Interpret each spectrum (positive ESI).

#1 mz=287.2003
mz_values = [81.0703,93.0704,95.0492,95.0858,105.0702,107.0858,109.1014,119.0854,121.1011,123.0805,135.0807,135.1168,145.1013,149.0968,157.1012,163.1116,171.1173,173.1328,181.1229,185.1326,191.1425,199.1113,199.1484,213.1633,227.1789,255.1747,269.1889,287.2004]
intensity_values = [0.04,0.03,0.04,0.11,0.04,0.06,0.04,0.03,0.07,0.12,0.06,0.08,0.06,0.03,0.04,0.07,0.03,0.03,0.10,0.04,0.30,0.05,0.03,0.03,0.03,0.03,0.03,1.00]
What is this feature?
Neutral losses: CH4O to 255.1747, C2H4O2 to 227.1789. Ion formula C19H27O2+; adduct and structure open. Retention time: 10.9 min.

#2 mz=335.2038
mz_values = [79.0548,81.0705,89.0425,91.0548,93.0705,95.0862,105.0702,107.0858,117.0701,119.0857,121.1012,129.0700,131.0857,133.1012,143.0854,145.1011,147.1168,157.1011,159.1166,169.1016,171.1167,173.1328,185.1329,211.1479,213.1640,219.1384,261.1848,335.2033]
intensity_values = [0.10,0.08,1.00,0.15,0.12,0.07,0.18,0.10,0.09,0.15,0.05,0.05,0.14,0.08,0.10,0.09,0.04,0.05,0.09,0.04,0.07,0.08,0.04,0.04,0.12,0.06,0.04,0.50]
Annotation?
By mass alone: 131.0857 C10H11+, 119.0857 C9H11+, 105.0702 C8H9+, 93.0705 C7H9+, 91.0548 C7H7+. Formula candidates: C20H31O2S+ (score 0.36, explains 80%). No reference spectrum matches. Retention time: 10.9 min.

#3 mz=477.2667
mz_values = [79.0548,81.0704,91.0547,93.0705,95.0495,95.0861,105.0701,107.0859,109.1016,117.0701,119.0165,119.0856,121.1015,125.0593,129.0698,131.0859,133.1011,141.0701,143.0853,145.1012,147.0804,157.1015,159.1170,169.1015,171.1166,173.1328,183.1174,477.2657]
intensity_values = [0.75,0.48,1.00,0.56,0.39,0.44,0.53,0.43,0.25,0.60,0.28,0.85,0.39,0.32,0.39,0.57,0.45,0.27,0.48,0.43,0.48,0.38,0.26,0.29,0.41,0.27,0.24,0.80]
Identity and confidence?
By mass alone: 131.0859 C10H11+, 119.0856 C9H11+, 117.0701 C9H9+, 91.0547 C7H7+, 79.0548 C6H7+. No confident formula. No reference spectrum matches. Retention time: 10.9 min.

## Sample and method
Source given for the study: environmental samples
MS platform: Q Exactive
Study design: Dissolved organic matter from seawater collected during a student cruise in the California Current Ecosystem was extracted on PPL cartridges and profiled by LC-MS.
Material: seawater dissolved organic matter
Extract: solid-phase extraction, PPL cartridge
Setting: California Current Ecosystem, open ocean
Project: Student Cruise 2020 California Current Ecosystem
